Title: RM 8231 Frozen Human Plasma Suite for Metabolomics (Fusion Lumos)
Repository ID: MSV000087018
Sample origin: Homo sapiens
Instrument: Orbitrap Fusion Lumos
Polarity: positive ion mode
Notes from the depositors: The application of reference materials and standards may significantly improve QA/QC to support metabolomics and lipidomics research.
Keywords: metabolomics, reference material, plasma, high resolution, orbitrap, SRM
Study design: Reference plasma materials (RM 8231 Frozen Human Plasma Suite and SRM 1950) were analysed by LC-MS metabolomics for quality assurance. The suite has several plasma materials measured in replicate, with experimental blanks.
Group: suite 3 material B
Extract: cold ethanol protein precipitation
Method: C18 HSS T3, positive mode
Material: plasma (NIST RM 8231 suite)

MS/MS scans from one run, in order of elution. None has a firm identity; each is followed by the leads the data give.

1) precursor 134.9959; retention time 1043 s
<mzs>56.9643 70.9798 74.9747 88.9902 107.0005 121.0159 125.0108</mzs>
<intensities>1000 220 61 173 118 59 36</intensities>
Reads as calcium adduct ion (CaC2H7O4+). (p = 0.93)

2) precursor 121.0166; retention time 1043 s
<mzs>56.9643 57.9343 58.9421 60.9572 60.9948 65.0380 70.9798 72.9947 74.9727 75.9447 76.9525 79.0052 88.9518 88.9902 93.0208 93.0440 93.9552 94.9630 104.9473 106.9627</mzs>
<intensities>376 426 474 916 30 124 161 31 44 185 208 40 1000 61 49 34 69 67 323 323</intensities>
Likely inorganic or metal-containing ion. (p = 0.80)

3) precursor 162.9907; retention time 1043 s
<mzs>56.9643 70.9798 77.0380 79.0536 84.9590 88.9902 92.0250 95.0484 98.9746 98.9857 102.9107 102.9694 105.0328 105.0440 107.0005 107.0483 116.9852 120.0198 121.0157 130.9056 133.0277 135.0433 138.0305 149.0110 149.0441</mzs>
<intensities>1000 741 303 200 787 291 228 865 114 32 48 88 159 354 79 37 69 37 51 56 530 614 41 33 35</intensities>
Reads as calcium adduct ion (CaC3H7O5+). (p = 0.59)

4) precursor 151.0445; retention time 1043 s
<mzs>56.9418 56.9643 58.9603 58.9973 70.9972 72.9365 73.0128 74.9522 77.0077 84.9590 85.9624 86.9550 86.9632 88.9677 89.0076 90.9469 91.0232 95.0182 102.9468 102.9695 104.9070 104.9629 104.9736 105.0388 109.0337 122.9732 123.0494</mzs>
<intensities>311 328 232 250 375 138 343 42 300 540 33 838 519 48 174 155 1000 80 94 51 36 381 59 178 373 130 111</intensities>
Losses from the precursor: CO to 123.0494, C2H2O to 109.0337, CH2O2 to 105.0388, C2H4O2 to 91.0232.

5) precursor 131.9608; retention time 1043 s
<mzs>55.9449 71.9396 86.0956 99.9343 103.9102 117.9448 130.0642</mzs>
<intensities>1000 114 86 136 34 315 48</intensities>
Likely inorganic or metal-containing ion. (p = 0.80)

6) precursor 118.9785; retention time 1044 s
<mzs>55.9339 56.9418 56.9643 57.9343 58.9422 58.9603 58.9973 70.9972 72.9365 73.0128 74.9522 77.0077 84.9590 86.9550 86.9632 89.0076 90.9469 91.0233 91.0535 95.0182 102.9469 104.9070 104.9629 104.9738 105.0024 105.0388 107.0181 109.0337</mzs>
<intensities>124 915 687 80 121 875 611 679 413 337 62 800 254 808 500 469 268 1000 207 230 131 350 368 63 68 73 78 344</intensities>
Reads as iron adduct ion (FeC2H7O2+). This scan alone may not settle the call. (p = 0.95)

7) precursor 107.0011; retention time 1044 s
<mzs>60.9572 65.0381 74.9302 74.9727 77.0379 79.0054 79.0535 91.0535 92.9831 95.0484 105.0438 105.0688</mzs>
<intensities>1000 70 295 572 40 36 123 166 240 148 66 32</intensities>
Unassigned.

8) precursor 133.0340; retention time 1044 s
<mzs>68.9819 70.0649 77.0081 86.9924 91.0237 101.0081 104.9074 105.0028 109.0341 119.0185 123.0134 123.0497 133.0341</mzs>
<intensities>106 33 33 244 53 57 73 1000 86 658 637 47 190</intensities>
Reads as magnesium adduct ion (MgC3H9O4+). (p = 0.97)

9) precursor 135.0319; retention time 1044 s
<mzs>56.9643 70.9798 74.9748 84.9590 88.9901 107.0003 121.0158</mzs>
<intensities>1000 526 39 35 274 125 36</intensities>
Losses from the precursor: C2H4 to 107.0003, C2H6O to 88.9901.

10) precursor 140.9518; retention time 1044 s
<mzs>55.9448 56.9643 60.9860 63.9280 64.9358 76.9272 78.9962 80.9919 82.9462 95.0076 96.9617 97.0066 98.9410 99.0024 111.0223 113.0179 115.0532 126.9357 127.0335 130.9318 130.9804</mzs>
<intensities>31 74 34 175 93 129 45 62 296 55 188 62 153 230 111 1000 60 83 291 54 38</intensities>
Losses from the precursor: C2H2O to 98.9410, CO2 to 96.9617.

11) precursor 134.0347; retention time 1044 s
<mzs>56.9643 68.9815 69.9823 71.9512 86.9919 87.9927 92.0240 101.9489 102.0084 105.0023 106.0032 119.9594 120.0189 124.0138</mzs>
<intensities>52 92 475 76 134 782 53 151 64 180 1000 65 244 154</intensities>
Losses from the precursor: C2H4 to 106.0032, C2H6O to 87.9927. Low-mass fragments fit 92.0240 C4H2N3+.

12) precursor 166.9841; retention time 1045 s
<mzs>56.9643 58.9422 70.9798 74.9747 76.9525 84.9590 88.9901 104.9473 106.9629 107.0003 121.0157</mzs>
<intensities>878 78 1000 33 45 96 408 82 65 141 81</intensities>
Likely inorganic or metal-containing ion. (p = 0.80)

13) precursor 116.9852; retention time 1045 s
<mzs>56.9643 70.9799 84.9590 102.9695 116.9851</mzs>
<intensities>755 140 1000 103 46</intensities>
Likely inorganic or metal-containing ion. (p = 0.80)

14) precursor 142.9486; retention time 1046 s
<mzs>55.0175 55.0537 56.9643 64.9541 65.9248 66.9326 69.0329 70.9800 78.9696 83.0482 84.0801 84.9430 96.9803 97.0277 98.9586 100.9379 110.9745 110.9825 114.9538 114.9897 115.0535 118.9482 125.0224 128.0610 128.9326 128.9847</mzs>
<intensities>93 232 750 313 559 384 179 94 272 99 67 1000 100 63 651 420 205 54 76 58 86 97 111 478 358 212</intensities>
Losses from the precursor: C2H2O to 100.9379, CO2 to 98.9586.

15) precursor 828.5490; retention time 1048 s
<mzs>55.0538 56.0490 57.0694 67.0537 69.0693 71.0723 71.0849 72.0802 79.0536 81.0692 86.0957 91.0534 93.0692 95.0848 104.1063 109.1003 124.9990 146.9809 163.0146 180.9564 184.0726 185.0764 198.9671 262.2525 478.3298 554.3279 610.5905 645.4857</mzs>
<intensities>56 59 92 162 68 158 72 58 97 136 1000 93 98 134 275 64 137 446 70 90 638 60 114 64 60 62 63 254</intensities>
Fragment formulas: 146.9809 C2H5NaO4P+, 104.1063 C5H14NO+, 95.0848 C7H11+, 86.0957 C5H12N+, 81.0692 C6H9+, 67.0537 C5H7+. Ion formula probably C46H80NNaO8P+. Likely class: Glycerophospholipids. (p = 0.75)

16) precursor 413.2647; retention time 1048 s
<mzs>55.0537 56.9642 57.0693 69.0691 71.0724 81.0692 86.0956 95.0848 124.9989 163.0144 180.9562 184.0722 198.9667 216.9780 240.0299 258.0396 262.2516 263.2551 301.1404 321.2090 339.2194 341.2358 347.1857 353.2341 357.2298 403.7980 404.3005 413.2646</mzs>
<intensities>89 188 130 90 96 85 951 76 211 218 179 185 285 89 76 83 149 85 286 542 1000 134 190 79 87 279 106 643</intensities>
Low-mass fragments fit 86.0956 C5H12N+, 81.0692 C6H9+, 69.0691 C5H9+, 57.0693 C4H9+, 55.0537 C4H7+.

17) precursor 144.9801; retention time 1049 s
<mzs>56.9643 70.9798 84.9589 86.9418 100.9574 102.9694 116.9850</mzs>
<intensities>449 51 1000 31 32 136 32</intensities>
Likely inorganic or metal-containing ion. (p = 0.80)

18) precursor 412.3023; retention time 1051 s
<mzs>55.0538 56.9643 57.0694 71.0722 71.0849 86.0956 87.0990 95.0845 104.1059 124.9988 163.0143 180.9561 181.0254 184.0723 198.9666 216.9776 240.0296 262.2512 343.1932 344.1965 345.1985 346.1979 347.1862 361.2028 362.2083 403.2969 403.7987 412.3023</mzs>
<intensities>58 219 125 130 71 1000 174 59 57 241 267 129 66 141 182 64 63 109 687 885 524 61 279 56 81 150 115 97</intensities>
Low-mass fragments fit 95.0845 C7H11+, 86.0956 C5H12N+, 71.0849 C5H11+, 57.0694 C4H9+, 55.0538 C4H7+.

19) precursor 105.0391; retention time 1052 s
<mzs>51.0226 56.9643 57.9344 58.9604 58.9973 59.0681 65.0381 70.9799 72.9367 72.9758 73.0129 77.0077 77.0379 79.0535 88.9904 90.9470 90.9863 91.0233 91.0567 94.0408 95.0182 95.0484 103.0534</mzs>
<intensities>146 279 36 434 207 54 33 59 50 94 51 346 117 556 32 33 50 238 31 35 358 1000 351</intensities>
Losses from the precursor: C2H4 to 77.0077, C2H6O to 58.9973.
